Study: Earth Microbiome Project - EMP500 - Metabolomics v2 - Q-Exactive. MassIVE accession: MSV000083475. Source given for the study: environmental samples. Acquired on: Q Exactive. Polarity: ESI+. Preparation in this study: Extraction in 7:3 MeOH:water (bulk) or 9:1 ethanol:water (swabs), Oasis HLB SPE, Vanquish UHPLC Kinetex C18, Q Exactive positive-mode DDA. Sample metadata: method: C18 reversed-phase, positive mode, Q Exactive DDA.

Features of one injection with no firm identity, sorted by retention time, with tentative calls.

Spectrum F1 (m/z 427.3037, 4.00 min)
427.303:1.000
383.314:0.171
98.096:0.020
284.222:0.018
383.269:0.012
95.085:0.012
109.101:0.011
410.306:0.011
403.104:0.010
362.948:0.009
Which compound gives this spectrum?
Neutral losses: CO2 to 383.314. Small ions: 109.101 C8H13+, 98.096 C6H12N+, 95.085 C7H11+.

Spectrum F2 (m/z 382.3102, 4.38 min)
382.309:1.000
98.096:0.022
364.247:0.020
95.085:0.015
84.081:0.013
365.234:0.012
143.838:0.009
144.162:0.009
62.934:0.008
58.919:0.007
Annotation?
Best ion formula, uncertain: C26H40NO+.

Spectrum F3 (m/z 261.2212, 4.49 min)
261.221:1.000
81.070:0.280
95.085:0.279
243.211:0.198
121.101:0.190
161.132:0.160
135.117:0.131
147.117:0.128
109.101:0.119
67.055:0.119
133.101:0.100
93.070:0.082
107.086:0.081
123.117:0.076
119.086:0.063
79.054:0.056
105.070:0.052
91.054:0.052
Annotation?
A weak lead: FA 18:3, C18H30O2, [M+H-H2O]+. Confidence 0.53.
Assigned peaks: 67.055 C5H7+; 79.054 C6H7+; 81.070 C6H9+; 91.054 C7H7+; 93.070 C7H9+; 95.085 C7H11+; 105.070 C8H9+; 107.086 C8H11+; 109.101 C8H13+; 119.086 C9H11+; 123.117 C9H15+; 161.132 C12H17+; 243.211 C18H27+ loss of H2O; 261.221 C18H29O+ precursor

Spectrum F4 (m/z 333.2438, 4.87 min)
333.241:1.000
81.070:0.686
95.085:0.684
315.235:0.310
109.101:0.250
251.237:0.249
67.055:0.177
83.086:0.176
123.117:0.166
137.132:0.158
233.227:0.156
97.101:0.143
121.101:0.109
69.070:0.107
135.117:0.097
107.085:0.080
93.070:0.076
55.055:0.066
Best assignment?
Small ions: 137.132 C10H17+, 123.117 C9H15+, 109.101 C8H13+, 107.085 C8H11+, 97.101 C7H13+, 95.085 C7H11+, 93.070 C7H9+, 83.086 C6H11+, 81.070 C6H9+, 69.070 C5H9+, 67.055 C5H7+, 55.055 C4H7+.

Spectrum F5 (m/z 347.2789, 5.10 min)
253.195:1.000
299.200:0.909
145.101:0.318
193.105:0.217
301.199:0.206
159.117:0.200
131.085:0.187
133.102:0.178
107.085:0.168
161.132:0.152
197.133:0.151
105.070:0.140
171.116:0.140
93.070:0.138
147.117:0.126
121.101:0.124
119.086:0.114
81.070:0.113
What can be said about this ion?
Composition C19H39O5+; not identified further. A better scan would help confirm this.

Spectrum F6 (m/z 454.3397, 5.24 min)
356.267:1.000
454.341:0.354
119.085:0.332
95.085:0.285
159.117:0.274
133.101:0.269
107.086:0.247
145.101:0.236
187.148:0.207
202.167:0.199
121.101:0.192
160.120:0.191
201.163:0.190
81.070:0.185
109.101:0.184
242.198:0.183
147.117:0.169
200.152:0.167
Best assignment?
Likely formula C30H46O4 ([M+H-H2O]+, ion C30H45O3+). What was isolated is the M+1 isotope of that ion. Confidence 0.72.

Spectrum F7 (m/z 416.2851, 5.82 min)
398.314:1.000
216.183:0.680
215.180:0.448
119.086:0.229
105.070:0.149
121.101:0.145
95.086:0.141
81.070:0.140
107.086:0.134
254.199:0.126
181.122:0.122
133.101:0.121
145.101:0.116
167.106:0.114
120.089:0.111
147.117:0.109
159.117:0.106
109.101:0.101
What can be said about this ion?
Composition C24H40NaO4+; not identified further. What was isolated is the M+1 isotope of that ion. Confidence 0.93.

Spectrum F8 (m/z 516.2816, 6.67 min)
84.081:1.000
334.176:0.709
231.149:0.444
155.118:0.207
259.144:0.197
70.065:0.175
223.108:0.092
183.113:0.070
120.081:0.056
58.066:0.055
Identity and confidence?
Likely formula C26H37N5O6 ([M+H]+, ion C26H38N5O6+). Confidence 0.88.
Assigned peaks: 58.066 C3H8N+; 70.065 C4H8N+; 84.081 C5H10N+; 120.081 C8H10N+; 155.118 C8H15N2O+; 183.113 C9H15N2O2+; 223.108 C11H15N2O3+; 231.149 C14H19N2O+; 259.144 C15H19N2O2+; 334.176 C17H24N3O4+

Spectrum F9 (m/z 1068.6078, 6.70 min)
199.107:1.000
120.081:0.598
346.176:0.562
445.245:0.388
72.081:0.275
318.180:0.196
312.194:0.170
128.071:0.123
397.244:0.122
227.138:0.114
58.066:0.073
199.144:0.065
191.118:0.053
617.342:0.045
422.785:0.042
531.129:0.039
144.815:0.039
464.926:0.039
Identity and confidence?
Small ions: 128.071 C6H10NO2+, 120.081 C8H10N+, 72.081 C4H10N+, 58.066 C3H8N+.

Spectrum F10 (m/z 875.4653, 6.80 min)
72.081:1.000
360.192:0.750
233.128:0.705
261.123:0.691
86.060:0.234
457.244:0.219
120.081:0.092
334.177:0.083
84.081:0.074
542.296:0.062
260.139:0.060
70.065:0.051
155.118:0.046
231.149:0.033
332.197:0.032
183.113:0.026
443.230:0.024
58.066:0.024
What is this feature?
Best ion formula, uncertain: C45H63N8O10+. Confidence 0.78.
Assigned peaks: 70.065 C4H8N+; 72.081 C4H10N+; 84.081 C5H10N+; 86.060 C4H8NO+; 120.081 C8H10N+; 155.118 C8H15N2O+; 233.128 C13H17N2O2+; 260.139 C14H18N3O2+; 261.123 C14H17N2O3+; 360.192 C19H26N3O4+

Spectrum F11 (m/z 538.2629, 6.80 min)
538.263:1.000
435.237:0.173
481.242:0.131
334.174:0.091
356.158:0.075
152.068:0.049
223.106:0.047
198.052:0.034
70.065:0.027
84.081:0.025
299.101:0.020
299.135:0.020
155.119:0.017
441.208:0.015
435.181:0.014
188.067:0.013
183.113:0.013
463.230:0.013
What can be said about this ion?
Small ions: 84.081 C5H10N+, 70.065 C4H8N+.

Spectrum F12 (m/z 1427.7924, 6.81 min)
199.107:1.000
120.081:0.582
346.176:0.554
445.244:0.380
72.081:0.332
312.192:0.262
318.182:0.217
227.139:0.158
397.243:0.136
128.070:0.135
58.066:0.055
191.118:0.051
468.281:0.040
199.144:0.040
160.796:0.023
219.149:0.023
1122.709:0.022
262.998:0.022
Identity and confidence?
Small ions: 128.070 C6H10NO2+, 120.081 C8H10N+, 72.081 C4H10N+, 58.066 C3H8N+.

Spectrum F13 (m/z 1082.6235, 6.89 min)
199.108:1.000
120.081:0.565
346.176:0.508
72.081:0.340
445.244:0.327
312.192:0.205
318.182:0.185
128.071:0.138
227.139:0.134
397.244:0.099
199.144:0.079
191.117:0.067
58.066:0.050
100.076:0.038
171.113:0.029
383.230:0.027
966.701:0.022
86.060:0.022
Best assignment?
Small ions: 128.071 C6H10NO2+, 120.081 C8H10N+, 72.081 C4H10N+, 58.066 C3H8N+.

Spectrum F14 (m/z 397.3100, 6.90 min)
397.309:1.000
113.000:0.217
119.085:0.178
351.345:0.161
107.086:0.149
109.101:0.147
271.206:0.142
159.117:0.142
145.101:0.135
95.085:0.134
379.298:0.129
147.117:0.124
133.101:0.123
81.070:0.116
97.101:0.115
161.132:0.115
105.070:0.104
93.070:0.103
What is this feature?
Composition C27H41O2+; not identified further. Confidence 0.97.
Assigned peaks: 81.070 C6H9+; 93.070 C7H9+; 95.085 C7H11+; 97.101 C7H13+; 105.070 C8H9+; 107.086 C8H11+; 109.101 C8H13+; 119.085 C9H11+; 145.101 C11H13+; 159.117 C12H15+; 161.132 C12H17+; 271.206 C19H27O+; 379.298 C27H39O+ loss of H2O; 397.309 C27H41O2+ precursor

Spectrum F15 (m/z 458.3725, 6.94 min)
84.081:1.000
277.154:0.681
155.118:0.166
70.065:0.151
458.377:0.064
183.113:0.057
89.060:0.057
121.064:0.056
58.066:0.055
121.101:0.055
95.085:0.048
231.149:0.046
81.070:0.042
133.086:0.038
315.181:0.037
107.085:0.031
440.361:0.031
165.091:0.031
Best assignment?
Small ions: 155.118 C8H15N2O+, 121.064 C8H9O+, 89.060 C4H9O2+, 84.081 C5H10N+, 70.065 C4H8N+, 58.066 C3H8N+.

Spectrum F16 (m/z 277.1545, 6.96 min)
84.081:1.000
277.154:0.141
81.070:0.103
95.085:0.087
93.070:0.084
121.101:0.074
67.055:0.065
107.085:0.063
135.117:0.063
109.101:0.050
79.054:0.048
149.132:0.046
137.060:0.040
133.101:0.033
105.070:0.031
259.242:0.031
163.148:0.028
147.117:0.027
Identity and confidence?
Likely formula C15H20N2O3 ([M+H]+, ion C15H21N2O3+). Confidence 0.84.
Assigned peaks: 67.055 C5H7+; 79.054 C6H7+; 81.070 C6H9+; 84.081 C5H10N+; 93.070 C7H9+; 95.085 C7H11+; 107.085 C8H11+; 109.101 C8H13+; 137.060 C8H9O2+; 149.132 C11H17+; 277.154 C15H21N2O3+ precursor

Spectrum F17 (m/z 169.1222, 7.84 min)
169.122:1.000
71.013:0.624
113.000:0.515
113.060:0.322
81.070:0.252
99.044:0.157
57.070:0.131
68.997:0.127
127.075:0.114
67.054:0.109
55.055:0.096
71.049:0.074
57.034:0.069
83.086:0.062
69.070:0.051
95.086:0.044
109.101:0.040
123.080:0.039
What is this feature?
Likely formula C10H16O2 ([M+H]+, ion C10H17O2+). Confidence 0.82.
Assigned peaks: 55.055 C4H7+; 57.034 C3H5O+; 57.070 C4H9+; 67.054 C5H7+; 68.997 C3HO2+; 69.070 C5H9+; 71.013 C3H3O2+ loss of C7H14; 71.049 C4H7O+ loss of C6H10O; 81.070 C6H9+ loss of C4H8O2; 83.086 C6H11+ loss of C4H6O2; 95.086 C7H11+ loss of C3H6O2; 99.044 C5H7O2+ loss of C5H10; 109.101 C8H13+ loss of C2H4O2; 113.060 C6H9O2+ loss of C4H8; 123.080 C8H11O+ loss of C2H6O; 127.075 C7H11O2+ loss of C3H6; 169.122 C10H17O2+ precursor

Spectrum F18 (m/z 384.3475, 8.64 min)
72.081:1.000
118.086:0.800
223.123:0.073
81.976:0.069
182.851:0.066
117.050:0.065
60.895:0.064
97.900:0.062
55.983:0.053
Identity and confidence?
[M+H]+ of C23H45NO3; probably N-Stearoyl valine, CCCCCCCCCCCCCCCCCC(=O)NC(C(=O)O)C(C)C or a near isomer. Class: Carboxylic acids and derivatives. Confidence 0.72.
Assigned peaks: 72.081 C4H10N+; 118.086 C5H12NO2+
Ranked candidates for C23H45NO3 [M+H]+: N-Stearoyl valine, CCCCCCCCCCCCCCCCCC(=O)NC(C(=O)O)C(C)C, p=0.43; 2-(octadecanoylamino)pentanoic acid, CCCCCCCCCCCCCCCCCC(=O)NC(CCC)C(=O)O, p=0.14; none of these, p=0.43

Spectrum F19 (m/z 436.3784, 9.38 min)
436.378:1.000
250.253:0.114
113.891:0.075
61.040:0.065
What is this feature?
Best ion formula, uncertain: C27H50NO3+.

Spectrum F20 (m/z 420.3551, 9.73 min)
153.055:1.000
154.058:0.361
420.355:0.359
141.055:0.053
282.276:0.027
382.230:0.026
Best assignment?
Best ion formula, uncertain: C27H47O3+. What was isolated is the M+1 isotope of that ion. Confidence 0.71.

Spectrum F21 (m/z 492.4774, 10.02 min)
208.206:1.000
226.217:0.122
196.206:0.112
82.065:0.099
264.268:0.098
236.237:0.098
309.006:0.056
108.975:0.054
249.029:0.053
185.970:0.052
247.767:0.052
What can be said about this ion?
Probably Cer 32:1;O2, C32H63NO3, as [M+H-H2O]+. Confidence 0.73.
Assigned peaks: 82.065 C5H8N+; 196.206 C13H26N+; 208.206 C14H26N+; 226.217 C14H28NO+; 236.237 C16H30N+; 264.268 C18H34N+

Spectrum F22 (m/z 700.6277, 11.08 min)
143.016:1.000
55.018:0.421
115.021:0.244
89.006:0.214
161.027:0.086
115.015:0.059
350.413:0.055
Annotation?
Small ions: 55.018 C3H3O+. Tentative formulas, best first: C42H86NO4S+ (score 0.11, explains 86%).

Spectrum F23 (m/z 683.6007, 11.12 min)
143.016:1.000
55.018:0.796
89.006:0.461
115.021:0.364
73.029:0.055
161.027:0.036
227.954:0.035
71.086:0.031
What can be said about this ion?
Small ions: 73.029 C3H5O2+, 55.018 C3H3O+. Tentative formulas, best first: C42H83O4S+ (score 0.11, explains 95%).
